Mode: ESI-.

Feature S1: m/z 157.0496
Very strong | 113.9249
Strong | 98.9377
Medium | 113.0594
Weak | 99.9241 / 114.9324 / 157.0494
Likely inorganic or metal-containing ion. The spectrum may be mixed. Observed at 3.1 min. CE 21.5.

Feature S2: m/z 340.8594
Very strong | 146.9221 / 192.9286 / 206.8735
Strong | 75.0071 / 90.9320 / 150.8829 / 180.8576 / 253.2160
Likely inorganic or metal-containing ion. Observed at 3.1 min. CE 21.5.

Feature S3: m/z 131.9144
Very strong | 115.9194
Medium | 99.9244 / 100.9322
Likely inorganic or metal-containing ion. A better scan would help confirm this. Observed at 3.1 min. CE 21.5.

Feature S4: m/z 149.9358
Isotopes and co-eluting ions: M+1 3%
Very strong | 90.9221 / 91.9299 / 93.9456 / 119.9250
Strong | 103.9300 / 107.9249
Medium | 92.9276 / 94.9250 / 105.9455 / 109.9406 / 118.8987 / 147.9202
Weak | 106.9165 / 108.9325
Likely inorganic or metal-containing ion. Observed at 3.1 min. CE 21.5.

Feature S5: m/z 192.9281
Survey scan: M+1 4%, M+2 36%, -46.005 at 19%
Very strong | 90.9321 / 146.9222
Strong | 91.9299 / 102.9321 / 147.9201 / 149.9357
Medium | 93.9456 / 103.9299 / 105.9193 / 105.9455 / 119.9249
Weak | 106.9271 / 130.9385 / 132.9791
Likely inorganic or metal-containing ion. Observed at 3.1 min. CE 21.5.

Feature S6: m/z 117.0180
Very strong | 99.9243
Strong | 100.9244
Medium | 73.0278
Likely inorganic or metal-containing ion. The spectrum may be mixed. Observed at 3.1 min. CE 21.5.

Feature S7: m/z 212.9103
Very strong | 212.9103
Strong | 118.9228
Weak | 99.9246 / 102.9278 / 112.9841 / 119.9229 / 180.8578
Likely inorganic or metal-containing ion. Observed at 3.2 min. CE 21.5.

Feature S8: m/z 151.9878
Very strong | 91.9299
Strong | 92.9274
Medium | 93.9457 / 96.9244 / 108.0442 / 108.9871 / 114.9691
Likely inorganic or metal-containing ion. Observed at 3.1 min. CE 21.5.

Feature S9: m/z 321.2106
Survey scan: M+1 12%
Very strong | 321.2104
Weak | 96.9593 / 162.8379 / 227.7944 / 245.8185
Ion formula probably C16H33O4S-. A better scan would help confirm this. Observed at 3.2 min. CE 21.5.

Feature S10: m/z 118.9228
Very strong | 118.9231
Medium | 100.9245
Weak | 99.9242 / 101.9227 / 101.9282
Likely inorganic or metal-containing ion. Observed at 3.2 min. CE 21.5.

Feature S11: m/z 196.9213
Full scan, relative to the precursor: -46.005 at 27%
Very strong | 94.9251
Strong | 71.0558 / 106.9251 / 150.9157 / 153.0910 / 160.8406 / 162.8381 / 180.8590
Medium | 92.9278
Likely inorganic or metal-containing ion. Observed at 3.1 min. CE 21.5.

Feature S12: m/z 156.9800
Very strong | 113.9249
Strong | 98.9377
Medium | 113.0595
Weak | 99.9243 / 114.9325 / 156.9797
Likely inorganic or metal-containing ion. Observed at 3.1 min. CE 21.5.

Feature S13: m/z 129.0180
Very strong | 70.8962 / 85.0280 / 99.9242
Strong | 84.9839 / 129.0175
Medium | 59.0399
Likely inorganic or metal-containing ion. The spectrum may be mixed. Observed at 3.1 min. CE 21.5.

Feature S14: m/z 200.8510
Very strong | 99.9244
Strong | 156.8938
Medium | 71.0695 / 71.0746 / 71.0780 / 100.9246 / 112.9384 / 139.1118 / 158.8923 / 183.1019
Likely inorganic or metal-containing ion. A better scan would help confirm this. The spectrum may be mixed. Observed at 3.1 min. CE 21.5.

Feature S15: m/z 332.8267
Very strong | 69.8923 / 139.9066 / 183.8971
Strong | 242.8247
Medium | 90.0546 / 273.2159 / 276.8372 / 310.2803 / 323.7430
Likely inorganic or metal-containing ion. Observed at 3.2 min. CE 21.5.

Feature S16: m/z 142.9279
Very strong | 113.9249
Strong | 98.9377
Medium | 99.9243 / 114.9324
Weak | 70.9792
Likely inorganic or metal-containing ion. Observed at 3.2 min. CE 21.5.

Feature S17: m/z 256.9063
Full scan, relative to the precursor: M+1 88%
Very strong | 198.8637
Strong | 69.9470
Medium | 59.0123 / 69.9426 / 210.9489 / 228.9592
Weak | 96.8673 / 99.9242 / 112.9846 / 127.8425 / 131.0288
Likely inorganic or metal-containing ion. A better scan would help confirm this. Observed at 3.2 min. CE 21.5.

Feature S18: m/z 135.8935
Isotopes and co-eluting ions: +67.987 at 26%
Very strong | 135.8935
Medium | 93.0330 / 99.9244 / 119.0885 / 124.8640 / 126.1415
Likely inorganic or metal-containing ion. A better scan would help confirm this. Observed at 3.1 min. CE 21.5.

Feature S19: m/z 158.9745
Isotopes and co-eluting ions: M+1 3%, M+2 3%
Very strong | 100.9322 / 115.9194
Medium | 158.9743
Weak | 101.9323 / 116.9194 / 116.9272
Likely inorganic or metal-containing ion. Observed at 3.2 min. CE 21.5.

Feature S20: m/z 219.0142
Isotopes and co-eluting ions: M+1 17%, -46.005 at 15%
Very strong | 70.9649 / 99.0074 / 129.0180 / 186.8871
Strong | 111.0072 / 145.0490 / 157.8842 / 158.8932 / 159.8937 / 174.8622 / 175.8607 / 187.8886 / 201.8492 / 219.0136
Likely inorganic or metal-containing ion. Observed at 3.1 min. CE 21.5.

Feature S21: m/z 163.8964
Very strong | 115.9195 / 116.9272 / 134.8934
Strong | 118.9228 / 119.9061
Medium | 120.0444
Likely inorganic or metal-containing ion. Observed at 3.2 min. CE 21.5.

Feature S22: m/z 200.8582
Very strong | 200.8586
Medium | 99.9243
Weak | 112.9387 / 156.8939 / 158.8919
Likely inorganic or metal-containing ion. Observed at 3.1 min. CE 21.5.

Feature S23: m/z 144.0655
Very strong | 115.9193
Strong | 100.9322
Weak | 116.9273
Likely inorganic or metal-containing ion. Observed at 3.1 min. CE 21.5.

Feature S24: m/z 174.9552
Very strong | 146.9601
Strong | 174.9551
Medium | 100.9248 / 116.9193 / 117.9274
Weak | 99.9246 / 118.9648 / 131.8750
Likely inorganic or metal-containing ion. Observed at 3.1 min. CE 21.5.

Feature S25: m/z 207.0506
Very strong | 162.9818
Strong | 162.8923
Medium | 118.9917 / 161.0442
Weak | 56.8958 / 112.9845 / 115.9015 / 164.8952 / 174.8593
Likely inorganic or metal-containing ion. The spectrum may be mixed. Observed at 3.1 min. CE 21.5.

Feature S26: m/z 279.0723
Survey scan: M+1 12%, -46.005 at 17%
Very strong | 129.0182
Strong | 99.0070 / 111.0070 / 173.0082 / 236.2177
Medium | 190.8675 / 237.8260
The ion is C10H15O9-. Observed at 3.1 min. CE 21.5.

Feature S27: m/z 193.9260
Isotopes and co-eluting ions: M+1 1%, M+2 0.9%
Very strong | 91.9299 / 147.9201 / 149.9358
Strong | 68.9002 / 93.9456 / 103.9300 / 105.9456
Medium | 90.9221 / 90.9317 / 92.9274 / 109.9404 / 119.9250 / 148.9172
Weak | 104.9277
Likely inorganic or metal-containing ion. Observed at 3.1 min. CE 21.5.

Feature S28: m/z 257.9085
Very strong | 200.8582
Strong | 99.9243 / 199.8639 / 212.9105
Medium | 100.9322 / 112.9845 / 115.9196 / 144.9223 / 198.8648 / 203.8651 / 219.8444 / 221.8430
Likely inorganic or metal-containing ion. Observed at 3.2 min. CE 21.5.

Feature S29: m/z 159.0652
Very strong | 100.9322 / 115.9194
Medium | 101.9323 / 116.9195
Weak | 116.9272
Likely inorganic or metal-containing ion. The spectrum may be mixed. Observed at 3.1 min. CE 21.5.

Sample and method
Organism or sample type: Solanum lycopersicum
Mass spectrometer: Thermo Q Exactive Plus Orbitrap
Sample: treatment: control (no waterlogging); method: C30 reversed phase, negative mode; extract: isopropanol/chloroform/methanol lipid extraction; strain: Moneymaker; material: roots; chromatography: Reversed phase; Thermo Accucore C30 (150 x 2.1mm,2.6um)
Study: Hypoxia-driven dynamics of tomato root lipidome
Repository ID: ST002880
